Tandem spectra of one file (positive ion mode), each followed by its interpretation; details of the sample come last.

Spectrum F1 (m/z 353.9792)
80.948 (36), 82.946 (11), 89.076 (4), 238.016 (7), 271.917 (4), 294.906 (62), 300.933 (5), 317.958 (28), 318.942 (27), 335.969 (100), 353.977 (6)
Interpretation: Reads as inorganic or metal-containing ion. (p = 0.65). Eluted at 0.6 min.

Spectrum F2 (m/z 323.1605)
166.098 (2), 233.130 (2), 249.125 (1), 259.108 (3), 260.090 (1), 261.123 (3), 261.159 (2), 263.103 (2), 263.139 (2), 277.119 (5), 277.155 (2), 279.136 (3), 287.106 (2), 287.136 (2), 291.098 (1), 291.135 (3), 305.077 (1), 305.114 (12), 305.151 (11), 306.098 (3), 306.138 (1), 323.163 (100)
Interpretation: Ion formula probably C16H23N2O5+. Another ion of the same compound would help confirm this. (p = 0.81). Eluted at 0.6 min.
Peak formulas, by exact mass: m/z 233.130 C13H17N2O2+ (loss of C3H6O3); m/z 249.125 C13H17N2O3+ (loss of C3H6O2); m/z 259.108 C14H15N2O3+ (loss of C2H8O2); m/z 261.123 C14H17N2O3+ (loss of C2H6O2); m/z 263.103 C13H15N2O4+ (loss of C3H8O); m/z 263.139 C14H19N2O3+ (loss of C2H4O2); m/z 277.119 C14H17N2O4+ (loss of C2H6O); m/z 277.155 C15H21N2O3+ (loss of CH2O2); m/z 279.136 C14H19N2O4+ (loss of C2H4O); m/z 291.135 C15H19N2O4+ (loss of CH4O); m/z 305.151 C16H21N2O4+ (loss of H2O); m/z 323.163 C16H23N2O5+ precursor

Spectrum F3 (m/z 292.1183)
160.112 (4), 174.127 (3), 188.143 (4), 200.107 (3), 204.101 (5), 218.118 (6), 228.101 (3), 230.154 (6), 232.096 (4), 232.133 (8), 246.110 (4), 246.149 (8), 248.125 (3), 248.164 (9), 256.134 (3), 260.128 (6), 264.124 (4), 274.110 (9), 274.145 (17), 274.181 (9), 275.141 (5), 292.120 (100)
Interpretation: Losses from the precursor: H2O to 274.110, CO to 264.124, C2H2O3 to 218.118. Fragments with one fitting formula: 160.112 C11H14N+. Eluted at 0.6 min.

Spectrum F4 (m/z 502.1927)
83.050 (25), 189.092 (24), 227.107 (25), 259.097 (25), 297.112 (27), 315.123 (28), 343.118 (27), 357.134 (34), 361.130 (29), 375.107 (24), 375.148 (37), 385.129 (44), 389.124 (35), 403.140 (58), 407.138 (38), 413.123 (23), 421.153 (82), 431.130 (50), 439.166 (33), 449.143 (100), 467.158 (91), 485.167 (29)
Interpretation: C22H32NO12+; most likely C22H28O12 as [M+NH4]+. No structure assigned. (p = 0.94). Eluted at 4.0 min.
Chance of each structure for C22H28O12 [M+NH4]+: COC(=O)C12OCC34C(CC(C(C)=O)C(C)(CC(=O)O)C3C(O)C1O)OC(=O)C(OC(C)=O)C24 0.12; other 0.88
Peak formulas, by exact mass: m/z 83.050 C5H7O+; m/z 189.092 C12H13O2+; m/z 227.107 C15H15O2+; m/z 259.097 C15H15O4+; m/z 343.118 C19H19O6+ (loss of C3H13NO6); m/z 357.134 C20H21O6+ (loss of C2H11NO6); m/z 361.130 C19H21O7+ (loss of C3H11NO5); m/z 385.129 C21H21O7+ (loss of CH11NO5); m/z 389.124 C20H21O8+ (loss of C2H11NO4); m/z 403.140 C21H23O8+ (loss of CH9NO4); m/z 413.123 C22H21O8+ (loss of H11NO4); m/z 467.158 C22H27O11+ (loss of H2O + NH3); m/z 485.167 C22H29O12+ (loss of NH3)

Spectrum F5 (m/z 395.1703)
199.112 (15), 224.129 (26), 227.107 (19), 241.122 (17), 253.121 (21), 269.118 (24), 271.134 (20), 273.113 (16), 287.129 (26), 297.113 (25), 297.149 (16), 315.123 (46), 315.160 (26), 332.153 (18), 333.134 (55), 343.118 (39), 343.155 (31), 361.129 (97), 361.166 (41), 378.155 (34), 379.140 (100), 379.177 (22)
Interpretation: C20H27O8+; most likely C20H26O8 as [M+H]+. No structure assigned. (p = 0.75). Eluted at 4.4 min.
Peak formulas, by exact mass: m/z 199.112 C14H15O+ (loss of C6H12O7); m/z 227.107 C15H15O2+ (loss of C5H12O6); m/z 241.122 C16H17O2+ (loss of C4H10O6); m/z 269.118 C17H17O3+ (loss of C3H10O5); m/z 271.134 C17H19O3+ (loss of C3H8O5); m/z 273.113 C16H17O4+ (loss of C4H10O4); m/z 287.129 C17H19O4+ (loss of C3H8O4); m/z 297.113 C18H17O4+ (loss of C2H10O4); m/z 297.149 C19H21O3+ (loss of CH6O5); m/z 315.123 C18H19O5+ (loss of C2H8O3); m/z 315.160 C19H23O4+ (loss of CH4O4); m/z 333.134 C18H21O6+ (loss of C2H6O2); m/z 343.118 C19H19O6+ (loss of CH8O2); m/z 361.129 C19H21O7+ (loss of CH6O); m/z 379.140 C19H23O8+ (loss of CH4)

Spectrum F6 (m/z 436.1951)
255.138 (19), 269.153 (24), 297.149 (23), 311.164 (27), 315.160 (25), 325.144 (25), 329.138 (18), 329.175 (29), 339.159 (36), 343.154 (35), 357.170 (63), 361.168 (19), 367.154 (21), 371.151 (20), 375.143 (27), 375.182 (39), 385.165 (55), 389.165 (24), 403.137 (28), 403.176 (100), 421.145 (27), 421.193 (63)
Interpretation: No confident match or formula. Eluted at 6.3 min.

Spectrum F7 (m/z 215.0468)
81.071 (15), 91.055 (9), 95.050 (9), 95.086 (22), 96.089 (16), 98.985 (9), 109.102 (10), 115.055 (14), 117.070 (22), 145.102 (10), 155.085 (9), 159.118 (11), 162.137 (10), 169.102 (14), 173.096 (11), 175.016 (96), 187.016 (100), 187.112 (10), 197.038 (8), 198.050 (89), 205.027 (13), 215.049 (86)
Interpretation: C9H12O4P+; most likely C9H11O4P as [M+H]+. No structure assigned. (p = 0.86). Eluted at 7.4 min.
Peak formulas, by exact mass: m/z 81.071 C6H9+ (loss of C3H3O4P); m/z 91.055 C7H7+ (loss of C2H5O4P); m/z 95.050 C6H7O+ (loss of C3H5O3P); m/z 95.086 C7H11+ (loss of C2HO4P); m/z 98.985 H4O4P+ (loss of C9H8); m/z 115.055 C9H7+ (loss of H5O4P); m/z 117.070 C9H9+ (loss of H3PO4); m/z 175.016 C6H8O4P+ (loss of C3H4); m/z 187.016 C7H8O4P+ (loss of C2H4); m/z 197.038 C9H10O3P+ (loss of H2O); m/z 215.049 C9H12O4P+ precursor

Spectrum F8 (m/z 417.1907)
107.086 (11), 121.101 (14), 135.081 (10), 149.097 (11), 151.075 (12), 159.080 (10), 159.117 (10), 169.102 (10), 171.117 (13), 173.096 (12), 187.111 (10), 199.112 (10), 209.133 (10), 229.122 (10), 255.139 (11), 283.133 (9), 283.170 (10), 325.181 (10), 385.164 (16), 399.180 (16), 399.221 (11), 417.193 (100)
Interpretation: Composition C23H29O7+; not identified further. (p = 0.99). Eluted at 8.6 min.
Peak formulas, by exact mass: m/z 107.086 C8H11+; m/z 121.101 C9H13+; m/z 135.081 C9H11O+; m/z 149.097 C10H13O+; m/z 151.075 C9H11O2+; m/z 159.080 C11H11O+; m/z 159.117 C12H15+; m/z 169.102 C13H13+; m/z 171.117 C13H15+; m/z 173.096 C12H13O+; m/z 187.111 C13H15O+; m/z 199.112 C14H15O+; m/z 209.133 C16H17+; m/z 229.122 C15H17O2+ (loss of C8H12O5); m/z 255.139 C17H19O2+ (loss of C6H10O5); m/z 283.133 C18H19O3+ (loss of C5H10O4); m/z 283.170 C19H23O2+ (loss of C4H6O5); m/z 325.181 C21H25O3+ (loss of C2H4O4); m/z 417.193 C23H29O7+ precursor

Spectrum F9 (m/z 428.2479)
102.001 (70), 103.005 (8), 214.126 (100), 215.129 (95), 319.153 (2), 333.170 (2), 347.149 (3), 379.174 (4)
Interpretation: Ion formula probably C23H34N5OS+. (p = 0.54). Eluted at 9.4 min.
Peak formulas, by exact mass: m/z 102.001 C3H4NOS+; m/z 214.126 C11H20NOS+; m/z 215.129 C12H15N4+

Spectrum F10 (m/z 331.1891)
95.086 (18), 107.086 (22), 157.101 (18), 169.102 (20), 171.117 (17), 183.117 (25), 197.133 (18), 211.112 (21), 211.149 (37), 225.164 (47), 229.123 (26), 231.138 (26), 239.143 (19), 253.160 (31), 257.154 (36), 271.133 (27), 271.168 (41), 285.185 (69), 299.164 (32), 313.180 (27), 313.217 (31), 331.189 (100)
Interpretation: Composition C20H27O4+; not identified further. A better scan would help confirm this. (p = 0.95). Eluted at 10.1 min.
Peak formulas, by exact mass: m/z 95.086 C7H11+; m/z 107.086 C8H11+; m/z 157.101 C12H13+ (loss of C8H14O4); m/z 169.102 C13H13+ (loss of C7H14O4); m/z 171.117 C13H15+ (loss of C7H12O4); m/z 183.117 C14H15+ (loss of C6H12O4); m/z 197.133 C15H17+ (loss of C5H10O4); m/z 211.112 C15H15O+ (loss of C5H12O3); m/z 211.149 C16H19+ (loss of C4H8O4); m/z 225.164 C17H21+ (loss of C3H6O4); m/z 229.123 C15H17O2+ (loss of C5H10O2); m/z 231.138 C15H19O2+ (loss of C5H8O2); m/z 239.143 C17H19O+ (loss of C3H8O3); m/z 253.160 C18H21O+ (loss of C2H6O3); m/z 257.154 C17H21O2+ (loss of C3H6O2); m/z 271.133 C17H19O3+ (loss of C3H8O); m/z 285.185 C19H25O2+ (loss of CH2O2); m/z 299.164 C19H23O3+ (loss of CH4O); m/z 313.180 C20H25O3+ (loss of H2O); m/z 331.189 C20H27O4+ precursor

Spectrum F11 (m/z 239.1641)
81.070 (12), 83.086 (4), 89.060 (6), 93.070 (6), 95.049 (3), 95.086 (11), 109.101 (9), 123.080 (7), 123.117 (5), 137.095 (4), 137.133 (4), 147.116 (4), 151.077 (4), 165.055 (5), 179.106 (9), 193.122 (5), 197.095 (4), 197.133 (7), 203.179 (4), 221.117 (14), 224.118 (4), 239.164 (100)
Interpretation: C14H23O3+; most likely C14H22O3 as [M+H]+. No structure assigned. (p = 0.80). Eluted at 10.3 min.
Peak formulas, by exact mass: m/z 81.070 C6H9+ (loss of C8H14O3); m/z 83.086 C6H11+ (loss of C8H12O3); m/z 93.070 C7H9+ (loss of C7H14O3); m/z 95.049 C6H7O+ (loss of C8H16O2); m/z 95.086 C7H11+ (loss of C7H12O3); m/z 109.101 C8H13+ (loss of C6H10O3); m/z 123.080 C8H11O+ (loss of C6H12O2); m/z 123.117 C9H15+ (loss of C5H8O3); m/z 137.133 C10H17+ (loss of C4H6O3); m/z 151.077 C9H11O2+ (loss of C5H12O); m/z 179.106 C11H15O2+ (loss of C3H8O); m/z 193.122 C12H17O2+ (loss of C2H6O); m/z 239.164 C14H23O3+ precursor

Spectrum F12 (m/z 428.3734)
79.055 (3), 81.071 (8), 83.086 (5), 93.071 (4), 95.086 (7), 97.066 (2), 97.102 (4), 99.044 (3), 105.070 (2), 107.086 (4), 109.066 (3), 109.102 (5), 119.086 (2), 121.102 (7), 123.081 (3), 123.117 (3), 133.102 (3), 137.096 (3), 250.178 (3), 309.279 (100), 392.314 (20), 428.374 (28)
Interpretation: C25H50NO4+; most likely C25H50NO4 as [M]+. No structure assigned. (p = 0.76). Eluted at 10.5 min.
Chance of each structure for C25H50NO4 [M]+: CCCCCCCCC=CCCCCCCCC(=O)OCC[N+](C)(CCO)CCO 0.17; other 0.83
Peak formulas, by exact mass: m/z 81.071 C6H9+; m/z 83.086 C6H11+; m/z 95.086 C7H11+; m/z 97.102 C7H13+; m/z 109.102 C8H13+; m/z 121.102 C9H13+; m/z 309.279 C20H37O2+ (loss of C5H13NO2); m/z 428.374 C25H50NO4+ precursor

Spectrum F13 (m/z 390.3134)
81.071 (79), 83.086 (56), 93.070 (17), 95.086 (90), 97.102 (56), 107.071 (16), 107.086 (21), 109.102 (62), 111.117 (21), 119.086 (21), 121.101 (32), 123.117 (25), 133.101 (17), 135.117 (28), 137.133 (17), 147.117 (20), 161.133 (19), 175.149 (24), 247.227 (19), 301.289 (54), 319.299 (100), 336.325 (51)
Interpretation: Fragments with one fitting formula: 161.133 C12H17+, 147.117 C11H15+, 137.133 C10H17+, 135.117 C10H15+, 133.101 C10H13+, 123.117 C9H15+, 121.101 C9H13+, 119.086 C9H11+, 111.117 C8H15+, 109.102 C8H13+, 107.086 C8H11+, 107.071 C4H11O3+, 97.102 C7H13+, 95.086 C7H11+, 93.070 C7H9+, 83.086 C6H11+, 81.071 C6H9+. Eluted at 11.1 min.

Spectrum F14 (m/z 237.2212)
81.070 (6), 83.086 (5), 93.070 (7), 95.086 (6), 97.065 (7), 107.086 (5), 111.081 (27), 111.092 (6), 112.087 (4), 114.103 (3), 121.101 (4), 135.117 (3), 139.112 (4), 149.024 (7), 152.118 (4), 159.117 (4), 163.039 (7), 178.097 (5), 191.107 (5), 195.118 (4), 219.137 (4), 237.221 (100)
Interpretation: Ion formula probably C16H29O+. (p = 0.85). Eluted at 11.1 min.
Peak formulas, by exact mass: m/z 81.070 C6H9+ (loss of C10H20O); m/z 83.086 C6H11+ (loss of C10H18O); m/z 93.070 C7H9+ (loss of C9H20O); m/z 95.086 C7H11+ (loss of C9H18O); m/z 97.065 C6H9O+ (loss of C10H20); m/z 107.086 C8H11+ (loss of C8H18O); m/z 111.081 C7H11O+ (loss of C9H18); m/z 121.101 C9H13+ (loss of C7H16O); m/z 135.117 C10H15+ (loss of C6H14O); m/z 139.112 C9H15O+ (loss of C7H14); m/z 237.221 C16H29O+ precursor

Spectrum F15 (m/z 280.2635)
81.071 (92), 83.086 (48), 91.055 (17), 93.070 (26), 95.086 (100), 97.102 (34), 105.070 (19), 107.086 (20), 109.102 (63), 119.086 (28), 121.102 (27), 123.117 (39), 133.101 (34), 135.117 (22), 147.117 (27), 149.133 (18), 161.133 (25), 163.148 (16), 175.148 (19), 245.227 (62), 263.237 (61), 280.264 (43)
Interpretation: Likely the lipid FA 18:2 amide (C18H33NO, [M+H]+). (p = 0.79). Eluted at 11.3 min.
Peak formulas, by exact mass: m/z 81.071 C6H9+ (loss of C12H25NO); m/z 83.086 C6H11+ (loss of C12H23NO); m/z 91.055 C7H7+ (loss of C11H27NO); m/z 93.070 C7H9+ (loss of C11H25NO); m/z 95.086 C7H11+ (loss of C11H23NO); m/z 97.102 C7H13+ (loss of C11H21NO); m/z 105.070 C8H9+ (loss of C10H25NO); m/z 107.086 C8H11+ (loss of C10H23NO); m/z 109.102 C8H13+ (loss of C10H21NO); m/z 119.086 C9H11+ (loss of C9H23NO); m/z 121.102 C9H13+ (loss of C9H21NO); m/z 123.117 C9H15+ (loss of C9H19NO); m/z 133.101 C10H13+ (loss of C8H21NO); m/z 135.117 C10H15+ (loss of C8H19NO); m/z 147.117 C11H15+ (loss of C7H19NO); m/z 149.133 C11H17+ (loss of C7H17NO); m/z 163.148 C12H19+ (loss of C6H15NO); m/z 245.227 C18H29+ (loss of H2O + NH3); m/z 263.237 C18H31O+ (loss of NH3); m/z 280.264 C18H34NO+ precursor

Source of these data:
Source given for the study: environmental samples
Mass spectrometer: Q Exactive
Preparation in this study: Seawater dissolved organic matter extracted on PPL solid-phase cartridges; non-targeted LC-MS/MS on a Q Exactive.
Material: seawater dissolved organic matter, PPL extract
Extract: PPL solid-phase extraction
Setting: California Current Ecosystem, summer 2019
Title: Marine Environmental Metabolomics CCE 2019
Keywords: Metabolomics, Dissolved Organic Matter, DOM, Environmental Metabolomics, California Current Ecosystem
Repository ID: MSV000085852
